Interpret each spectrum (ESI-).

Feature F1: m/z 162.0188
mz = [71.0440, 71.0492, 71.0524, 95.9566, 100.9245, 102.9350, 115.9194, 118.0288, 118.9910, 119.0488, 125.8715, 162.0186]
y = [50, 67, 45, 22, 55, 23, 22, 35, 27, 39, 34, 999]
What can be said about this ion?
Likely inorganic or metal-containing ion. A better scan would help confirm this. Retention time: 30.6 min. Energy setting: 21.5.

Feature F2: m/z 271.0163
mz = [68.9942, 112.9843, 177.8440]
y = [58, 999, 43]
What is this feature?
Likely inorganic or metal-containing ion. A better scan would help confirm this. Retention time: 30.6 min. Energy setting: 21.5.

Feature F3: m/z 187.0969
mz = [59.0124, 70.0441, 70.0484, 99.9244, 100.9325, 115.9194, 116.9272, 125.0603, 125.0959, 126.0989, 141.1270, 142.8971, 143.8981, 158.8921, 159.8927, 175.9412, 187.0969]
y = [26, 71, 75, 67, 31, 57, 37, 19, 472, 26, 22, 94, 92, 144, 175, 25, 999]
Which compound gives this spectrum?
Likely inorganic or metal-containing ion. A better scan would help confirm this. Retention time: 30.6 min. Energy setting: 21.5.

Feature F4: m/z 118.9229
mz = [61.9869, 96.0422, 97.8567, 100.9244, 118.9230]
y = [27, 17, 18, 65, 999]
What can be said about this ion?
Likely inorganic or metal-containing ion. The spectrum may be mixed. Retention time: 30.6 min. Energy setting: 21.5.

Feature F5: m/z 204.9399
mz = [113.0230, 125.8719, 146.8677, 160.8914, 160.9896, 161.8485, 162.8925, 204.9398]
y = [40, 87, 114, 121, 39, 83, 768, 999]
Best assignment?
Likely inorganic or metal-containing ion. Retention time: 30.6 min. Energy setting: 21.5.

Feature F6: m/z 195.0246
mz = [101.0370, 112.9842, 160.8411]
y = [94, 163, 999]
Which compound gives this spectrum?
Likely inorganic or metal-containing ion. The spectrum may be mixed. Retention time: 30.6 min. Energy setting: 21.5.

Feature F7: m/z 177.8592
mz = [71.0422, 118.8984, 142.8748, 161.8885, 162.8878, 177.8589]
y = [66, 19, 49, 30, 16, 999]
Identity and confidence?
Likely inorganic or metal-containing ion. Retention time: 30.6 min. Energy setting: 21.5.

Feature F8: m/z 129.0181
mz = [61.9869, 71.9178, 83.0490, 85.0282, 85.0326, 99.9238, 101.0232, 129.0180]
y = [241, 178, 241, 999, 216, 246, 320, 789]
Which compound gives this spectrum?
Neutral losses: CO to 101.0232, CO2 to 85.0282. The spectrum may be mixed. Retention time: 30.6 min. Energy setting: 21.5.

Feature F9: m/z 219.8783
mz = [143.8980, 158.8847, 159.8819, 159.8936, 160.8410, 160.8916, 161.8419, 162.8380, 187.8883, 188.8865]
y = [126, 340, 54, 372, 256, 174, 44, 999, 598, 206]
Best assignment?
Likely inorganic or metal-containing ion. Retention time: 30.6 min. Energy setting: 21.5.

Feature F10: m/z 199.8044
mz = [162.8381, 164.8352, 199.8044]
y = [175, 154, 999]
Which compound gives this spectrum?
Likely inorganic or metal-containing ion. A better scan would help confirm this. Retention time: 30.7 min. Energy setting: 21.5.

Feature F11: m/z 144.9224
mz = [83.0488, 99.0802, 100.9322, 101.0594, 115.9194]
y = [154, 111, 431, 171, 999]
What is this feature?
Likely inorganic or metal-containing ion. Retention time: 30.7 min. Energy setting: 21.5.

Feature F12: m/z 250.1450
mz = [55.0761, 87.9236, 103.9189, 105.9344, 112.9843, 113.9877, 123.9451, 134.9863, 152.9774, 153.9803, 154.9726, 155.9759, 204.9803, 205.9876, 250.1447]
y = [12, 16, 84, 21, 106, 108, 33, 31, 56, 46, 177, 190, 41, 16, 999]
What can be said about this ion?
Likely inorganic or metal-containing ion. The spectrum may be mixed. Retention time: 30.7 min. Energy setting: 21.5.

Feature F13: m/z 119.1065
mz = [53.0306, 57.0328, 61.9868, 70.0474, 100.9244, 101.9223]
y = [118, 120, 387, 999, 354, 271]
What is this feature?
Likely inorganic or metal-containing ion. A better scan would help confirm this. The spectrum may be mixed. Retention time: 30.7 min. Energy setting: 21.5.

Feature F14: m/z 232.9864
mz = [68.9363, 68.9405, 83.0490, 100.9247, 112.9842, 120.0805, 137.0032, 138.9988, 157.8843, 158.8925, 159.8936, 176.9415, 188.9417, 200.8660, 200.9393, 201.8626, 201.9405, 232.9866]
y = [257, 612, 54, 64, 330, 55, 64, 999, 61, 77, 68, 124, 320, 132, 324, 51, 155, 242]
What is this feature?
Likely inorganic or metal-containing ion. The spectrum may be mixed. Retention time: 30.7 min. Energy setting: 21.5.

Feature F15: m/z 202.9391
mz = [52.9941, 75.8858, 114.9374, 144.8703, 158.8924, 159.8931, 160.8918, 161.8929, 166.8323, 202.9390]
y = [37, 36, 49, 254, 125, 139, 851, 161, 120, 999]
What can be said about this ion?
Likely inorganic or metal-containing ion. Retention time: 30.7 min. Energy setting: 21.5.

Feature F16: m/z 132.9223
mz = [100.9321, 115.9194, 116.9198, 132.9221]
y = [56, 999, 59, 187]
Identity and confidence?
Likely inorganic or metal-containing ion. A better scan would help confirm this. Retention time: 30.7 min. Energy setting: 21.5.

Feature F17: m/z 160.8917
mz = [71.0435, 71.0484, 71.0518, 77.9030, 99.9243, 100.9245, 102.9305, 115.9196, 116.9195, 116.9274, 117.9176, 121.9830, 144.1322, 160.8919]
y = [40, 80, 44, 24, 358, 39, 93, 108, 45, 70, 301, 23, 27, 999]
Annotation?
Likely inorganic or metal-containing ion. The spectrum may be mixed. Retention time: 30.7 min. Energy setting: 21.5.

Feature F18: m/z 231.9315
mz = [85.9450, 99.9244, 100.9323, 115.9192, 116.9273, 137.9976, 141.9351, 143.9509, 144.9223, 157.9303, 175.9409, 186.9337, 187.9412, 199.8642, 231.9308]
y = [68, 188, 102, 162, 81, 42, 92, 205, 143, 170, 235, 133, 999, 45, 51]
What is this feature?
Likely inorganic or metal-containing ion. Retention time: 30.7 min. Energy setting: 21.5.

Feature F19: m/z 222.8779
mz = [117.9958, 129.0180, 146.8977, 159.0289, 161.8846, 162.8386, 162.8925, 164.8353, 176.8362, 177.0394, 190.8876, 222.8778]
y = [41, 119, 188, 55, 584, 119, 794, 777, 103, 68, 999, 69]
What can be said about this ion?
Likely inorganic or metal-containing ion. Retention time: 30.7 min. Energy setting: 21.5.

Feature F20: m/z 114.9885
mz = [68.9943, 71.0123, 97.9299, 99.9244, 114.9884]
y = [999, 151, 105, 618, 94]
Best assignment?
Likely inorganic or metal-containing ion. A better scan would help confirm this. The spectrum may be mixed. Retention time: 30.7 min. Energy setting: 21.5.

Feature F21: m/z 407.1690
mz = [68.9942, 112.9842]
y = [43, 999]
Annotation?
Composition C19H26F3O6-; not identified further. Another ion of the same compound would help confirm this. Retention time: 30.7 min. Energy setting: 21.5.

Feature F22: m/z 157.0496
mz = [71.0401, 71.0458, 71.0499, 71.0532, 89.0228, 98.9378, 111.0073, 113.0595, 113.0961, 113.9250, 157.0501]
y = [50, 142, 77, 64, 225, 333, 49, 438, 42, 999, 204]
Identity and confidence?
Likely inorganic or metal-containing ion. The spectrum may be mixed. Retention time: 30.7 min. Energy setting: 21.5.

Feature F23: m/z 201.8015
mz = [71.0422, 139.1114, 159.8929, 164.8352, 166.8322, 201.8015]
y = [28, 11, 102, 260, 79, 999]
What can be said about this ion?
Likely inorganic or metal-containing ion. Retention time: 30.7 min. Energy setting: 21.5.

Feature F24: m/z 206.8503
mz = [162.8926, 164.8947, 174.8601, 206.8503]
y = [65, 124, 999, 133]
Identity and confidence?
Likely inorganic or metal-containing ion. The spectrum may be mixed. Retention time: 30.8 min. Energy setting: 21.5.

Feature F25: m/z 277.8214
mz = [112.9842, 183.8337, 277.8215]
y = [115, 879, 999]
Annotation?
Likely inorganic or metal-containing ion. A better scan would help confirm this. Retention time: 30.8 min. Energy setting: 21.5.

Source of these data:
Organism or sample type: Solanum lycopersicum
Instrument: Thermo Q Exactive Plus Orbitrap
Study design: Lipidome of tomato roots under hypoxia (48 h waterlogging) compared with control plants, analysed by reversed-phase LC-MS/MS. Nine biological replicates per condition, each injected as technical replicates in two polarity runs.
Material: roots
Method: C30 reversed phase, negative mode
Extract: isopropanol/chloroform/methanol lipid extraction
Strain: Moneymaker
Treatment: control (no waterlogging)
Study: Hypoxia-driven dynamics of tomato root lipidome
